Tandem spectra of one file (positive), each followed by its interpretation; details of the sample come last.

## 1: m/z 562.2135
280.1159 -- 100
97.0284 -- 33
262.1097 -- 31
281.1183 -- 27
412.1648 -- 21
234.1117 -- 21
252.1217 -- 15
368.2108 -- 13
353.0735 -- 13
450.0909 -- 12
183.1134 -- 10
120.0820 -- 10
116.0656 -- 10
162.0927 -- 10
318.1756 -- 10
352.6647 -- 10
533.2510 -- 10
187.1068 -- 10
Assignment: Best ion formula, uncertain: C24H36NO14+. This scan alone may not settle the call. Retention time: 1.3 min.
Annotated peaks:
m/z 97.0284 C5H5O2+
m/z 234.1117 C13H16NO3+
m/z 252.1217 C13H18NO4+
m/z 280.1159 C14H18NO5+
m/z 353.0735 C15H15NO9+•

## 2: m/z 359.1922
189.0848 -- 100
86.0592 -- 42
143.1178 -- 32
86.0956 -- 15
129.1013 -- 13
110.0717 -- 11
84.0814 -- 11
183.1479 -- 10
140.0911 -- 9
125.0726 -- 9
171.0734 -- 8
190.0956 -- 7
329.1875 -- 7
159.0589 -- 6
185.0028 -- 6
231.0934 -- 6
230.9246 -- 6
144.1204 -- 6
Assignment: Best ion formula, uncertain: C15H27N4O6+. This scan alone may not settle the call. Retention time: 1.3 min.
Annotated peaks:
m/z 86.0592 C4H8NO+
m/z 86.0956 C5H12N+
m/z 110.0717 C5H8N3+
m/z 129.1013 C6H13N2O+
m/z 143.1178 C7H15N2O+
m/z 183.1479 C10H19N2O+
m/z 190.0956 C10H12N3O+
Structure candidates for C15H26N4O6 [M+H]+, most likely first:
CCC(C)C(NC(=O)CNC(=O)CNC(=O)C(C)NC(C)=O)C(=O)O (in silico), p=8%
COC(=O)C(C)NC(=O)C(C)NC(=O)C(C)NC(=O)C(C)NC(C)=O, p=3%
something else, p=89%

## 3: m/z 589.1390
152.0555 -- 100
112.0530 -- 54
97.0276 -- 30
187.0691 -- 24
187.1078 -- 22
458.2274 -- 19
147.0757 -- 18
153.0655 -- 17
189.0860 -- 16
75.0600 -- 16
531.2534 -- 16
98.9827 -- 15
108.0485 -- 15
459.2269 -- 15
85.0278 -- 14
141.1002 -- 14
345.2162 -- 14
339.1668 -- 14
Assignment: C19H26N8O12P+; most likely C19H25N8O12P as [M+H]+. No structure assigned. Retention time: 1.1 min.
Annotated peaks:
m/z 85.0278 C4H5O2+
m/z 97.0276 C5H5O2+
m/z 98.9827 H4O4P+
m/z 147.0757 C5H11N2O3+
m/z 153.0655 C7H9N2O2+
m/z 187.1078 C8H15N2O3+
Structure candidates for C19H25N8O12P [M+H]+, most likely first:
Nc1ccn(C2OC(COP(=O)(O)OC3C(CO)OC(n4cnc5c(=O)[nH]c(N)nc54)C3O)C(O)C2O)c(=O)n1, p=30%
Nc1ccn(C2OC(CO)C(OP(=O)(O)OCC3OC(n4cnc5c(=O)[nH]c(N)nc54)C(O)C3O)C2O)c(=O)n1, p=8%
N=c1ccn(C2OC(CO)C(O)C2OP(=O)(O)OCC2OC(n3cnc4c(O)nc(=N)[nH]c43)C(O)C2O)c(O)n1, p=7%
Nc1ccn(C2OC(COP(=O)(O)OC3C(O)C(CO)OC3n3cnc4c(=O)[nH]c(N)nc43)C(O)C2O)c(=O)n1, p=7%
Nc1ccn(C2OC(COP(=O)(O)OCC3OC(n4cnc5c(=O)[nH]c(N)nc54)C(O)C3O)C(O)C2O)c(=O)n1, p=6%
something else, p=42%

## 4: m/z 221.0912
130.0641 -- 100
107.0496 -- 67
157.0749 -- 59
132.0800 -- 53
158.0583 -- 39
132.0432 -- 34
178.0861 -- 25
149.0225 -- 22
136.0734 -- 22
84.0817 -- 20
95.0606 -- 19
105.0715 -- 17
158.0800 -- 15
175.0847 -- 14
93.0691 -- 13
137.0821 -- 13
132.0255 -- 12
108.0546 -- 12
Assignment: Tentatively Oxindolylalanine, NC(CC1C(=O)Nc2ccccc21)C(=O)O (C11H12N2O3, [M+H]+). This scan alone may not settle the call. Retention time: 1.3 min.
Annotated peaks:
m/z 93.0691 C7H9+
m/z 95.0606 C5H7N2+
m/z 107.0496 C7H7O+
m/z 130.0641 C9H8N+
m/z 132.0432 C8H6NO+
m/z 132.0800 C9H10N+
m/z 137.0821 C8H11NO+•
m/z 149.0225 C8H5O3+
m/z 157.0749 C10H9N2+
m/z 178.0861 C10H12NO2+
Structure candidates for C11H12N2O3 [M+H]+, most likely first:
Oxindolylalanine, NC(CC1C(=O)Nc2ccccc21)C(=O)O, p=50%
something else, p=50%

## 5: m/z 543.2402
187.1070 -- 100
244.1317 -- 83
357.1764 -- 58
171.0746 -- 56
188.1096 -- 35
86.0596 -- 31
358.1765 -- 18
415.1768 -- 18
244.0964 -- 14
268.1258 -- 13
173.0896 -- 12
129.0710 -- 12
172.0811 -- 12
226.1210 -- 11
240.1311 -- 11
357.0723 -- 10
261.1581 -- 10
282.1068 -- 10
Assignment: C22H35N6O10+; most likely C22H34N6O10 as [M+H]+. No structure assigned. This scan alone may not settle the call. Retention time: 1.0 min.
Annotated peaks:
m/z 86.0596 C4H8NO+
m/z 187.1070 C8H15N2O3+
m/z 226.1210 C15H16NO+
m/z 244.0964 C14H14NO3+
m/z 244.1317 C15H18NO2+
m/z 261.1581 C15H21N2O2+
m/z 282.1068 C12H16N3O5+
m/z 357.1764 C15H25N4O6+
m/z 415.1768 C12H27N6O10+

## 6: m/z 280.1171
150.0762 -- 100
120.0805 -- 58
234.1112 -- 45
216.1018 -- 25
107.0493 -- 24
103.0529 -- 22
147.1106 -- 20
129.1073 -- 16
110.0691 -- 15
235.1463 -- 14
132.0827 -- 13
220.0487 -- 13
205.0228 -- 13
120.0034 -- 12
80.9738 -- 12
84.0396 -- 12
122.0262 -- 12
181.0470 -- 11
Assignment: Best ion formula, uncertain: C14H18NO5+. Retention time: 1.3 min.
Annotated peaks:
m/z 103.0529 C8H7+
m/z 107.0493 C7H7O+
m/z 120.0805 C8H10N+
m/z 150.0762 C5H12NO4+
m/z 216.1018 C13H14NO2+
m/z 234.1112 C13H16NO3+

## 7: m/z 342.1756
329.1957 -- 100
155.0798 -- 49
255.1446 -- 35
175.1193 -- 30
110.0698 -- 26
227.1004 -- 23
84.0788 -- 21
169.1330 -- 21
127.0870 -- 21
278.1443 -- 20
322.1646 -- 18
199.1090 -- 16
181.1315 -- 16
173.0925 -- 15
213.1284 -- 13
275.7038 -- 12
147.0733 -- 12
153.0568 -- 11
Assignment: By mass alone: 169.1330 C9H17N2O+. Retention time: 1.1 min.

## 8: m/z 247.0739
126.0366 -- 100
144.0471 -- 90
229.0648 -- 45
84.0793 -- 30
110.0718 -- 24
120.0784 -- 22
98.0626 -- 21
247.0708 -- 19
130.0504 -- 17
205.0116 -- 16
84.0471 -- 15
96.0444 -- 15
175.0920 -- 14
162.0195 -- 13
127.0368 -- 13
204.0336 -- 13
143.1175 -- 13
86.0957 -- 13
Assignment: By mass alone: 143.1175 C7H15N2O+, 96.0444 C5H6NO+, 86.0957 C5H12N+. Retention time: 1.1 min.

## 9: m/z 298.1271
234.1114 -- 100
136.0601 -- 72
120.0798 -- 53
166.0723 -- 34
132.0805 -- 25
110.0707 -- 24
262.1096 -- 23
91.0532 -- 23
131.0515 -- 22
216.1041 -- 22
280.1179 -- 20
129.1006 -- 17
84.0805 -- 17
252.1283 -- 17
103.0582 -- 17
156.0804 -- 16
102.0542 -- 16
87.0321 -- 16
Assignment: C14H20NO6+; most likely C14H19NO6 as [M+H]+. No structure assigned. Retention time: 1.2 min.
Annotated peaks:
m/z 84.0805 C5H10N+
m/z 91.0532 C7H7+
m/z 102.0542 C4H8NO2+
m/z 120.0798 C8H10N+
m/z 132.0805 C9H10N+
m/z 136.0601 C4H10NO4+
m/z 156.0804 C11H10N+
m/z 234.1114 C13H16NO3+
m/z 280.1179 C14H18NO5+
Structure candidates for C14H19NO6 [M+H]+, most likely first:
O=C(O)C(Cc1ccccc1)NCC1(O)OCC(O)C1O, p=38%
O=CC(O)C(O)C(O)CNC(Cc1ccccc1)C(=O)O (in silico), p=3%
something else, p=59%

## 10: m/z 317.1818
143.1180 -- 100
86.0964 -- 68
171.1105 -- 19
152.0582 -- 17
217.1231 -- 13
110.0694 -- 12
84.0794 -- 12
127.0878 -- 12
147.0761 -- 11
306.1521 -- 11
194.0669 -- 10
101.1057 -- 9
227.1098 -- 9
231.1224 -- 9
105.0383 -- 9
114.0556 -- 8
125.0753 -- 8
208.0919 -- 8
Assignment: Best ion formula, uncertain: C13H25N4O5+. Retention time: 1.2 min.
Annotated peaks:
m/z 84.0794 C5H10N+
m/z 86.0964 C5H12N+
m/z 143.1180 C7H15N2O+
m/z 147.0761 C5H11N2O3+
m/z 152.0582 C7H8N2O2+•
m/z 208.0919 C6H14N3O5+
Structure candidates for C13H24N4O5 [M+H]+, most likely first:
Leu-Gly-Gln, CC(C)CC(N)C(=O)NCC(=O)NC(CCC(N)=O)C(=O)O, p=5%
Gly-Leu-Gln, CC(C)CC(NC(=O)CN)C(=O)NC(CCC(N)=O)C(=O)O, p=5%
Ile-Gly-Gln, CCC(C)C(N)C(=O)NCC(=O)NC(CCC(N)=O)C(=O)O, p=3%
something else, p=87%

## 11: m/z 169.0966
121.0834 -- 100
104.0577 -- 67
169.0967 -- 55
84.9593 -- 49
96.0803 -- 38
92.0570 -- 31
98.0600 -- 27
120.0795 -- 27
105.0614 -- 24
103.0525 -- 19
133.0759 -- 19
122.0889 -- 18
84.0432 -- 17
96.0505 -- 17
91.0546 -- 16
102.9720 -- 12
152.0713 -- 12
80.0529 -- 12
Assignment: Best ion formula, uncertain: C8H13N2O2+. Retention time: 1.2 min.

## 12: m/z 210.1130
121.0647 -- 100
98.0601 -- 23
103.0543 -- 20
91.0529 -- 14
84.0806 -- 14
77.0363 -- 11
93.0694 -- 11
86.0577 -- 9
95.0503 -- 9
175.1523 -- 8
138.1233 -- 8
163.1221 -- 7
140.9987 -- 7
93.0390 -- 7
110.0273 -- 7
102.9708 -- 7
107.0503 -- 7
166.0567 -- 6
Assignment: C11H16NO3+; most likely C11H15NO3 as [M+H]+. No structure assigned. Retention time: 1.2 min.
Annotated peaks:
m/z 84.0806 C5H10N+
m/z 91.0529 C7H7+
m/z 93.0694 C7H9+
m/z 98.0601 C5H8NO+
m/z 103.0543 C8H7+
m/z 121.0647 C8H9O+
Structure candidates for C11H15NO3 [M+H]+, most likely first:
2-hydroxy-N-[2-(4-hydroxyphenyl)ethyl]propanamide, CC(O)C(=O)NCCc1ccc(O)cc1, p=9%
N-[2-(3-hydroxyphenyl)ethyl]-2-methoxyacetamide, COCC(=O)NCCc1cccc(O)c1, p=6%
N-[2-(4-hydroxyphenyl)ethyl]-2-methoxyacetamide, COCC(=O)NCCc1ccc(O)cc1 (in silico), p=4%
something else, p=81%

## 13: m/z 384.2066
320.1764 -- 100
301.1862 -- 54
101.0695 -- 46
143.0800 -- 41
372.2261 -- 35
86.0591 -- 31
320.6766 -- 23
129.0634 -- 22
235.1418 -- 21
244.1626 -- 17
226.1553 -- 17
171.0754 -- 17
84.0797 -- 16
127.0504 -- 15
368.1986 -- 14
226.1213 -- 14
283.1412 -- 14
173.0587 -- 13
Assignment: By mass alone: 171.0754 C7H11N2O3+, 143.0800 C6H11N2O2+, 86.0591 C4H8NO+, 84.0797 C5H10N+. Often a marker: 84.0797 (lysine or pipecolate immonium); isomers are possible. Retention time: 1.0 min.

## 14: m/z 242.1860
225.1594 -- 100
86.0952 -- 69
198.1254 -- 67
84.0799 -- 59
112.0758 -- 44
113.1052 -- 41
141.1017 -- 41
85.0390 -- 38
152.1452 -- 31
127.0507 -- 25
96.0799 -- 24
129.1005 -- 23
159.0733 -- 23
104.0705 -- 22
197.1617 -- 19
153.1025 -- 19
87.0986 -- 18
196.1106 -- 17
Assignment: Best ion formula, uncertain: C12H24N3O2+. Retention time: 1.3 min.
Annotated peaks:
m/z 84.0799 C5H10N+
m/z 85.0390 C3H5N2O+
m/z 86.0952 C5H12N+
m/z 96.0799 C6H10N+
m/z 104.0705 C4H10NO2+
m/z 112.0758 C6H10NO+
m/z 141.1017 C7H13N2O+
m/z 153.1025 C8H13N2O+
m/z 225.1594 C12H21N2O2+
Structure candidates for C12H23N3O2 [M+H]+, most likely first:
3-(4-aminobutyl)-6-(2-methylpropyl)piperazine-2,5-dione, CC(C)CC1NC(=O)C(CCCCN)NC1=O, p=32%
3-(4-aminobutyl)-6-[(2S)-butan-2-yl]piperazine-2,5-dione, CCC(C)C1NC(=O)C(CCCCN)NC1=O (in silico), p=5%
something else, p=63%

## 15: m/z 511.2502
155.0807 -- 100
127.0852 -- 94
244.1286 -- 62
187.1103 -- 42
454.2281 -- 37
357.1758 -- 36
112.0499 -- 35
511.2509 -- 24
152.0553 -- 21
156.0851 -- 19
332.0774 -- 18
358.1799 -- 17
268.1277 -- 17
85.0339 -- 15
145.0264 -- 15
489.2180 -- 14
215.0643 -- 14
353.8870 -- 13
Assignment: Best ion formula, uncertain: C22H35N6O8+. Retention time: 1.3 min.
Annotated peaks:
m/z 112.0499 C4H6N3O+
m/z 127.0852 C6H11N2O+
m/z 155.0807 C7H11N2O2+
m/z 187.1103 C13H15O+
m/z 215.0643 C8H11N2O5+
m/z 244.1286 C10H18N3O4+
m/z 268.1277 C12H18N3O4+
m/z 357.1758 C15H25N4O6+
m/z 454.2281 C20H32N5O7+
m/z 511.2509 C22H35N6O8+ precursor
Structure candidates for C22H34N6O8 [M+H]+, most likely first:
CC(NC(=O)C1CCCN1C(=O)CNC(=O)C1CC(O)CN1C(=O)C1CCCN1C(=O)CN)C(=O)O, p=14%
something else, p=86%

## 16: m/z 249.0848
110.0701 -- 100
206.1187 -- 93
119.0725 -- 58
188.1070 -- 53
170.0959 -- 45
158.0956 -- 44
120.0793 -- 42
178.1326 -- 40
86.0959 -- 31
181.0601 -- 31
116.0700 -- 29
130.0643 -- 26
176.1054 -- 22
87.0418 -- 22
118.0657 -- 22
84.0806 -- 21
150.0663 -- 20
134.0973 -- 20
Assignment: Best ion formula, uncertain: C10H14N2NaO4+. Retention time: 1.4 min.

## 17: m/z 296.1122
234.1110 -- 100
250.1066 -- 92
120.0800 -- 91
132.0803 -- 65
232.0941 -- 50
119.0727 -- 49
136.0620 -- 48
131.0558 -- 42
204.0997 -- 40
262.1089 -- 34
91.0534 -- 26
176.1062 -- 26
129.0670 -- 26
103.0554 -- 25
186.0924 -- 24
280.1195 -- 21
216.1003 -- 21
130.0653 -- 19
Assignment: C14H18NO6+; most likely C14H17NO6 as [M+H]+. No structure assigned. Class: Carboxylic acids and derivatives. Retention time: 1.3 min.
Annotated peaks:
m/z 91.0534 C7H7+
m/z 119.0727 C8H9N+•
m/z 120.0800 C8H10N+
m/z 130.0653 C9H8N+
m/z 132.0803 C9H10N+
m/z 176.1062 C11H14NO+
m/z 216.1003 C13H14NO2+
m/z 234.1110 C13H16NO3+
m/z 250.1066 C13H16NO4+
Structure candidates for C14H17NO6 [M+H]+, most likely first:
2-[[(1R)-1-carboxy-2-phenylethyl]amino]pentanedioic acid, O=C(O)CCC(NC(Cc1ccccc1)C(=O)O)C(=O)O, p=19%
something else, p=81%

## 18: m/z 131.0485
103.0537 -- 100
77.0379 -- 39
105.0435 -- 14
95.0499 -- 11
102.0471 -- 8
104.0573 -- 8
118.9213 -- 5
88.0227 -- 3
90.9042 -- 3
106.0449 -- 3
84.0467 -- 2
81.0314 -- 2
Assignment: Composition C9H7O+; not identified further. This scan alone may not settle the call. Retention time: 1.1 min.
Annotated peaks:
m/z 77.0379 C6H5+
m/z 103.0537 C8H7+

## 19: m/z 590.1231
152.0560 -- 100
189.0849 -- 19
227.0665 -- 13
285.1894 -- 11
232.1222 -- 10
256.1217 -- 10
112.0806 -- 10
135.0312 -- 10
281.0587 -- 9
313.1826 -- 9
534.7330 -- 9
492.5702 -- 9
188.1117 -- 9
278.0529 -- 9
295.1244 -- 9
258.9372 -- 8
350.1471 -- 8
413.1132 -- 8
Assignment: Best ion formula, uncertain: C19H25N7O13P+. Class: Purine nucleotides. Retention time: 1.3 min.
Annotated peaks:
m/z 152.0560 C5H6N5O+
Structure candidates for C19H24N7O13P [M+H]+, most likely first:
Nc1nc2c(ncn2C2OC(CO)C(OP(=O)(O)OCC3OC(n4ccc(=O)[nH]c4=O)C(O)C3O)C2O)c(=O)[nH]1, p=15%
N=c1nc(O)c2ncn(C3OC(COP(=O)(O)OC4C(O)C(CO)OC4n4ccc(O)nc4=O)C(O)C3O)c2[nH]1, p=14%
Nc1nc2c(ncn2C2OC(COP(=O)(O)OC3C(CO)OC(n4ccc(=O)[nH]c4=O)C3O)C(O)C2O)c(=O)[nH]1, p=7%
Nc1nc2c(ncn2C2OC(CO)C(OP(=O)(O)OC3C(O)C(CO)OC3n3ccc(=O)[nH]c3=O)C2O)c(=O)[nH]1, p=3%
Nc1nc2c(ncn2C2OC(CO)C(O)C2OP(=O)(O)OC2C(CO)OC(n3ccc(=O)[nH]c3=O)C2O)c(=O)[nH]1, p=3%
something else, p=58%

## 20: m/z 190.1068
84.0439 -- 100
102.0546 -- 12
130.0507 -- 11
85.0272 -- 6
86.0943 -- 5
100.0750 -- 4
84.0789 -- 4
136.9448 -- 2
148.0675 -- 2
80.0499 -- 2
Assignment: Composition C8H16NO4+; not identified further. Class: Carboxylic acids and derivatives. This scan alone may not settle the call. Retention time: 1.2 min.
Annotated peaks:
m/z 84.0439 C4H6NO+
m/z 85.0272 C4H5O2+
m/z 100.0750 C5H10NO+
m/z 102.0546 C4H8NO2+

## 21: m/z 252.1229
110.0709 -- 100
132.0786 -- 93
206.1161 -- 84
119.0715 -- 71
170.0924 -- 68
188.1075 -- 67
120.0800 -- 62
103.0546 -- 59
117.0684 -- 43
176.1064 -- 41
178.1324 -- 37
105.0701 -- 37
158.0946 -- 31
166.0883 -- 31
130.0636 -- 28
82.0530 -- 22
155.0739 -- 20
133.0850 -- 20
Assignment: C13H18NO4+; most likely C13H17NO4 as [M+H]+. No structure assigned. Retention time: 1.4 min.

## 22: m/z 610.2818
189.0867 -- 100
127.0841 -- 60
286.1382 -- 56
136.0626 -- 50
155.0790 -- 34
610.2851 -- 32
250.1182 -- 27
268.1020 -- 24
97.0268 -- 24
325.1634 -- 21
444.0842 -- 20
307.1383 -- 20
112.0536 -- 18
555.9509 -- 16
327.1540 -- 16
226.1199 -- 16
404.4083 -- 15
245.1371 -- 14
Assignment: Tentatively NCC(=O)N1CCCC1C(=O)N1CC(O)CC1C(=O)NCC(=O)N1CCCC1C(=O)N1CC(O)CC1C(=O)NCC(=O)O or a related isomer (C26H39N7O10, [M+H]+). This scan alone may not settle the call. Retention time: 1.2 min.
Annotated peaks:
m/z 97.0268 C3H3N3O+•
m/z 136.0626 C7H8N2O+•
m/z 155.0790 C5H9N5O+•
m/z 250.1182 C12H16N3O3+
m/z 610.2851 C26H40N7O10+ precursor
Structure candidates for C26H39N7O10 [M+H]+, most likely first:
NCC(=O)N1CCCC1C(=O)N1CC(O)CC1C(=O)NCC(=O)N1CCCC1C(=O)N1CC(O)CC1C(=O)NCC(=O)O, p=53%
something else, p=47%

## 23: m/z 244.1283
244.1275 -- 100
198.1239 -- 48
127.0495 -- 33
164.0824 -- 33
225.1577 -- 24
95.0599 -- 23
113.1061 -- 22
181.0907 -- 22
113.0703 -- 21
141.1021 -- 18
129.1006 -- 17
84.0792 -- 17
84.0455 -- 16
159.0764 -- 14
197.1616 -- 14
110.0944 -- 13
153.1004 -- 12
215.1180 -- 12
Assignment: Composition C10H18N3O4+; not identified further. This scan alone may not settle the call. Retention time: 1.3 min.

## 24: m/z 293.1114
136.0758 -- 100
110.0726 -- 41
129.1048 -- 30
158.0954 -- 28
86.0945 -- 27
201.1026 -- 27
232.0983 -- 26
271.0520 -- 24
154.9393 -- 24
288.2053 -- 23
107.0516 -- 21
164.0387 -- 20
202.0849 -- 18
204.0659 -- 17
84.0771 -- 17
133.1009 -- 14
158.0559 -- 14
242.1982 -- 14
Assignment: Best ion formula, uncertain: C14H17N2O5+. This scan alone may not settle the call. Retention time: 1.4 min.

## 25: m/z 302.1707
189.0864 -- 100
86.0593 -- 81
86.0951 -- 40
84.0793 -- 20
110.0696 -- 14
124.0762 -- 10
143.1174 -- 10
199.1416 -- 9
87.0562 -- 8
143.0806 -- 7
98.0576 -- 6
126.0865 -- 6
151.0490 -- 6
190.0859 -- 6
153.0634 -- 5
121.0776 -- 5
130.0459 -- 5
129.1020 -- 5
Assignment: C13H24N3O5+; most likely C13H23N3O5 as [M+H]+. No structure assigned. Class: Carboxylic acids and derivatives. Retention time: 1.0 min.
Annotated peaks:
m/z 86.0593 C4H8NO+
m/z 86.0951 C5H12N+
m/z 129.1020 C6H13N2O+
m/z 143.0806 C6H11N2O2+
m/z 143.1174 C7H15N2O+
m/z 151.0490 C7H7N2O2+
m/z 189.0864 C7H13N2O4+
m/z 190.0859 C11H12NO2+

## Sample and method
Species: Cutibacterium acnes
MS platform: maXis
Medium: fecal culture medium with bile salts
Strain: Propionibacterium acnes HL053PA2
Method: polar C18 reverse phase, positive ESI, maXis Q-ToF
Extract: methanol
Material: bacterial culture
Time: 72 h anaerobic incubation
Data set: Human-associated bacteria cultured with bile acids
